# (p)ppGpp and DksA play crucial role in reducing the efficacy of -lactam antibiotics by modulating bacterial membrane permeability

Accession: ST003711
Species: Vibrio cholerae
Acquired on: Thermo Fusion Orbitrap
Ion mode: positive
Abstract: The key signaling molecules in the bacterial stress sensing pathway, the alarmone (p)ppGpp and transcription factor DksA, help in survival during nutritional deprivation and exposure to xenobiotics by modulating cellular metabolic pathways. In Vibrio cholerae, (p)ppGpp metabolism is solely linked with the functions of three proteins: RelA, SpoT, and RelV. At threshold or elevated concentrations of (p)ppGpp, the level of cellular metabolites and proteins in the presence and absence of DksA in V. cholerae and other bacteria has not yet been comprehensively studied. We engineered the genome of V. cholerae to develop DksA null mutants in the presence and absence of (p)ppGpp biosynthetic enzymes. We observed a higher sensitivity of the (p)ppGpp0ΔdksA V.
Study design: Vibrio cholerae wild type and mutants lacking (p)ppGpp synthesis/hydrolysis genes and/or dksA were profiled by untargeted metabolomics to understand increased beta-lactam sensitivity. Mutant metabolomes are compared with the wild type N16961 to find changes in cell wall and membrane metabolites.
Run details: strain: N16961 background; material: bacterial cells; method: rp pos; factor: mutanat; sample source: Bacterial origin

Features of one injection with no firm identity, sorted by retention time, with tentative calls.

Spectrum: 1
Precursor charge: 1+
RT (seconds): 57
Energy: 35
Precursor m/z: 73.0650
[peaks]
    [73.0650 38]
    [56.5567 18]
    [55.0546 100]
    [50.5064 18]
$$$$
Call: Ion formula C4H9O+; adduct and structure open. This scan alone may not settle the call. Confidence 0.97.
Peak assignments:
55.0546 = C4H7+ (H2O lost)
73.0650 = C4H9O+ (precursor)
Chance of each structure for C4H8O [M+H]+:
2-methylpropanal, CC(C)C=O, p=13%
Butanone, CCC(C)=O, p=6%
Butanal, CCCC=O, p=3%
something else, p=78%

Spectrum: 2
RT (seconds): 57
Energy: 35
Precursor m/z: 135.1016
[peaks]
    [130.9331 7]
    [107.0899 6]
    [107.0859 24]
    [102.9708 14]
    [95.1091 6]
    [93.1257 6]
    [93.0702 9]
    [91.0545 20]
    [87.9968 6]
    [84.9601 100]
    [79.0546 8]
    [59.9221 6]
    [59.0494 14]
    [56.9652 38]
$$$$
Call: Best ion formula, uncertain: C6H15O3+. Some main peaks are unassigned, so the spectrum may be mixed.

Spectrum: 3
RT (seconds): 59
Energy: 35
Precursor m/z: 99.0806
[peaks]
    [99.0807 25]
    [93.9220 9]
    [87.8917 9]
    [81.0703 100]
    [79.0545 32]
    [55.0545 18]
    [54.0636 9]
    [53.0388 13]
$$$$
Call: C6H11O+; most likely C6H10O as [M+H]+. No structure assigned. Confidence 0.76. The spectrum may be mixed.
Peak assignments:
53.0388 = C4H5+ (C2H6O lost)
55.0545 = C4H7+ (C2H4O lost)
81.0703 = C6H9+ (H2O lost)
99.0807 = C6H11O+ (precursor)
Chance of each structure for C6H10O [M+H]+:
Cyclohexanone, O=C1CCCCC1, p=21%
3-methylcyclopentanone, CC1CCC(=O)C1, p=8%
4-hexen-3-one, CC=CC(=O)CC, p=7%
something else, p=64%

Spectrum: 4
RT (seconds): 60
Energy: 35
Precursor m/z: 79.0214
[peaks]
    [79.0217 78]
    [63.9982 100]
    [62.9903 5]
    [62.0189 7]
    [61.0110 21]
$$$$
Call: Likely Dimethyl sulfoxide, C[S+](C)[O-] or a close isomer (C2H6OS, [M+H]+). Confidence 0.87.
Peak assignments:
61.0110 = C2H5S+ (H2O lost)
62.9903 = CH3OS+ (CH4 lost)
79.0217 = C2H7OS+ (precursor)
Chance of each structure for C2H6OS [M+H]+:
Dimethyl sulfoxide, C[S+](C)[O-], p=45%
something else, p=55%

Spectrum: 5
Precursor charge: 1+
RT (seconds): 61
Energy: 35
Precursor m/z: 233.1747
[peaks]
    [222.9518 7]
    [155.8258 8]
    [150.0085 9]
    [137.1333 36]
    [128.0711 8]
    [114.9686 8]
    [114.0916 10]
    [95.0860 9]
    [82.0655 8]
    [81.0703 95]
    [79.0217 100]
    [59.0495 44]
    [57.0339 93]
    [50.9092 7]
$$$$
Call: Best ion formula, uncertain: C12H25O4+. Confidence 0.86.
Peak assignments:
57.0339 = C3H5O+
59.0495 = C3H7O+
81.0703 = C6H9+
95.0860 = C7H11+
137.1333 = C10H17+ (C2H8O4 lost)

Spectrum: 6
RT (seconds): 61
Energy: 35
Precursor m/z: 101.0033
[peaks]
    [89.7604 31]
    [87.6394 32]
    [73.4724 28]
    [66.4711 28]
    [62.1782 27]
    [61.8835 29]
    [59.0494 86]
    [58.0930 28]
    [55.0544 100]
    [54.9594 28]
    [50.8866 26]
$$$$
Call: Ion formula C2H6NaOS+; adduct and structure open. Another ion of the same compound would help confirm this. Some main peaks are unassigned, so the spectrum may be mixed.

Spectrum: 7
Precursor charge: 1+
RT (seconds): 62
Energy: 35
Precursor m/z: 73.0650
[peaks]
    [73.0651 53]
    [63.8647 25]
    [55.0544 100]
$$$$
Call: C4H9O+; most likely C4H8O as [M+H]+. No structure assigned. Class: Organooxygen compounds. This scan alone may not settle the call. Confidence 0.89.
Peak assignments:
55.0544 = C4H7+ (H2O lost)
73.0651 = C4H9O+ (precursor)
Chance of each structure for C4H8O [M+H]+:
Butanone, CCC(C)=O, p=29%
2-methylpropanal, CC(C)C=O, p=8%
3-Buten-1-ol, C=CCCO, p=6%
Cyclobutanol, OC1CCC1, p=5%
something else, p=52%

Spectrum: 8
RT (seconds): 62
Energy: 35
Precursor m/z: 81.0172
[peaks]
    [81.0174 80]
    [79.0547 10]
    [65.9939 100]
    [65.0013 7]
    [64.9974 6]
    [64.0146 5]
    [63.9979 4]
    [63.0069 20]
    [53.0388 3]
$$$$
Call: Precursor loses H2O to 63.0069.

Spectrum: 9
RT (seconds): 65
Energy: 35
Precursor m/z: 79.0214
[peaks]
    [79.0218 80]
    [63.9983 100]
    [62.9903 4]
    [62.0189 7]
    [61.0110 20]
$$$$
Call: Likely Dimethyl sulfoxide, C[S+](C)[O-] or a close isomer (C2H6OS, [M+H]+). Confidence 0.87.
Peak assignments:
61.0110 = C2H5S+ (H2O lost)
62.9903 = CH3OS+ (CH4 lost)
79.0218 = C2H7OS+ (precursor)
Chance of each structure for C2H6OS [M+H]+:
Dimethyl sulfoxide, C[S+](C)[O-], p=45%
something else, p=55%

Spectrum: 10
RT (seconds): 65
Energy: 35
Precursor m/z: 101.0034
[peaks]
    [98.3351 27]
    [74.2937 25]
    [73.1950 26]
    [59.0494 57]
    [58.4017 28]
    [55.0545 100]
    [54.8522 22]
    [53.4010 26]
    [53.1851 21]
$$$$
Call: Ion formula C2H6NaOS+; adduct and structure open. Another ion of the same compound would help confirm this. Some main peaks are unassigned, so the spectrum may be mixed.

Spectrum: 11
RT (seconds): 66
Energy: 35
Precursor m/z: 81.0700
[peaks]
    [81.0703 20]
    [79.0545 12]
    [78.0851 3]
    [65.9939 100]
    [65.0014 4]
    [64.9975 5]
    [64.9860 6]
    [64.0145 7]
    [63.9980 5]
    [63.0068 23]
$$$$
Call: Best ion formula, uncertain: C6H9+. This scan alone may not settle the call. Some main peaks are unassigned, so the spectrum may be mixed. The spectrum may be mixed.

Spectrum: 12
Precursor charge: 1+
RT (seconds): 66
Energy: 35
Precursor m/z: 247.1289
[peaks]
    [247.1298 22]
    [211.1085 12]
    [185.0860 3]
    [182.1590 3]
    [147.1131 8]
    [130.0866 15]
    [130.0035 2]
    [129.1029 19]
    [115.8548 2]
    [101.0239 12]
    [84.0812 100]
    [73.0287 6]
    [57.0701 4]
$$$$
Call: [M+H]+ of C10H18N2O5, probably 6-amino-2-(3-carboxypropanoylamino)hexanoic acid, NCCCCC(NC(=O)CCC(=O)O)C(=O)O. Class: Carboxylic acids and derivatives. Confidence 0.71.
Peak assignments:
73.0287 = C3H5O2+
84.0812 = C5H10N+
101.0239 = C4H5O3+ (*C(=O)CCC(=O)O)
129.1029 = C6H13N2O+
130.0866 = C6H12NO2+ (*C(CCCCN)C(=O)O)
147.1131 = C6H15N2O2+ (*NC(CCCCN)C(=O)O)
211.1085 = C10H15N2O3+ (2 H2O lost)
247.1298 = C10H19N2O5+ (precursor)
Chance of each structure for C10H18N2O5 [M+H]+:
6-amino-2-(3-carboxypropanoylamino)hexanoic acid, NCCCCC(NC(=O)CCC(=O)O)C(=O)O, p=71%
something else, p=29%

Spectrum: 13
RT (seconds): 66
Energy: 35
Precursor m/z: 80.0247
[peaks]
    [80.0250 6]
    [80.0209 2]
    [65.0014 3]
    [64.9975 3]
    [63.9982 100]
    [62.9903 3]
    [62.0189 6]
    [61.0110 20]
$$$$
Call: [M+H]+ of C2H6OS, probably Dimethyl sulfoxide, C[S+](C)[O-]. The selected precursor is its M+1 isotope peak. Confidence 0.84.

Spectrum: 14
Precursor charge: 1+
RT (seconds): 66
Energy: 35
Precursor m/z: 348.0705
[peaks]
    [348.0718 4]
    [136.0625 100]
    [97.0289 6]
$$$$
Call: Tentatively adenosine 5'-monophosphate, Nc1ncnc2c1ncn2C1OC(COP(=O)(O)O)C(O)C1O or a related isomer (C10H14N5O7P, [M+H]+). Confidence 0.64.
Peak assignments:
97.0289 = C5H5O2+
136.0625 = C5H6N5+
348.0718 = C10H15N5O7P+ (precursor)
Chance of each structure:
adenosine 5'-monophosphate, Nc1ncnc2c1ncn2C1OC(COP(=O)(O)O)C(O)C1O as [M+H]+, p=41%
2'-Adenylic acid, Nc1ncnc2c1ncn2C1OC(CO)C(O)C1OP(=O)(O)O as [M+H]+, p=8%
3'-AMP, Nc1ncnc2c1ncn2C1OC(CO)C(OP(=O)(O)O)C1O as [M+H]+, p=5%
Alpha-adenosine monophosphate, Nc1ncnc2ncn(C3OC(COP(=O)(O)O)C(O)C3O)c12 as [M+H]+, p=4%
Nc1ncnc2c1ncn2C1OC(CO)C(O[P+](O)(O)O)C1O as [M]+, p=3%
something else, p=39%

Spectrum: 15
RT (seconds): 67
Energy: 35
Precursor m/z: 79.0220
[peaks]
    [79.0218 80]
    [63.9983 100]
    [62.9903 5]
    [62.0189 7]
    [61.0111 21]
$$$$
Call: Best ion formula, uncertain: C2H7OS+. Confidence 0.90.
Peak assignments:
61.0111 = C2H5S+ (H2O lost)
62.9903 = CH3OS+ (CH4 lost)
79.0218 = C2H7OS+ (precursor)
Chance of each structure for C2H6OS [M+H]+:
Dimethyl sulfoxide, C[S+](C)[O-], p=20%
2-Mercaptoethanol, OCCS, p=4%
something else, p=76%

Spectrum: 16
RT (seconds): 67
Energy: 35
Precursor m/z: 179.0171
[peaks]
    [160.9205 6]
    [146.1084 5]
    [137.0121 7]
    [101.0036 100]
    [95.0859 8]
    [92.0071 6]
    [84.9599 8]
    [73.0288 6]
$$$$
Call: Best ion formula, uncertain: C4H12NaO2S2+. Confidence 0.81.
Peak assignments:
73.0288 = C3H5O2+
101.0036 = C2H6NaOS+ (C2H6OS lost)

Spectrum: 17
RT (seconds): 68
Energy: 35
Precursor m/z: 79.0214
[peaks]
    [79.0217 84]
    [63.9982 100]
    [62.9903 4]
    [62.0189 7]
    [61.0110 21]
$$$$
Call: Likely Dimethyl sulfoxide, C[S+](C)[O-] or a close isomer (C2H6OS, [M+H]+). Confidence 0.87.
Peak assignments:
61.0110 = C2H5S+ (H2O lost)
62.9903 = CH3OS+ (CH4 lost)
79.0217 = C2H7OS+ (precursor)
Chance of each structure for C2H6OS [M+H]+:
Dimethyl sulfoxide, C[S+](C)[O-], p=45%
something else, p=55%

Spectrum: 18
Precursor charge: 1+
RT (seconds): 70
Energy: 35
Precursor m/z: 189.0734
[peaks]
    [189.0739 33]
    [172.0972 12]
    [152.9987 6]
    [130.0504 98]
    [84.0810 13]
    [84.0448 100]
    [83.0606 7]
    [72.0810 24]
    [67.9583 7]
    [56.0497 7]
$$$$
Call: Fragments with one fitting formula: 130.0504 C5H8NO3+, 84.0810 C5H10N+, 84.0448 C4H6NO+, 83.0606 C4H7N2+, 56.0497 C3H6N+. The spectrum may be mixed.

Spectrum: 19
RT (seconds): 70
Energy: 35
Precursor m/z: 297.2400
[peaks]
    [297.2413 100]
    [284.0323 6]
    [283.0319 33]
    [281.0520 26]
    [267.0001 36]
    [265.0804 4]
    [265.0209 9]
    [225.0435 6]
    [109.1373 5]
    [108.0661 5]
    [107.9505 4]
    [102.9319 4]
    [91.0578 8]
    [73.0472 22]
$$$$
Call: Ion formula C16H34NaO3+; adduct and structure open. Another ion of the same compound would help confirm this. Some main peaks are unassigned, so the spectrum may be mixed. The spectrum may be mixed.
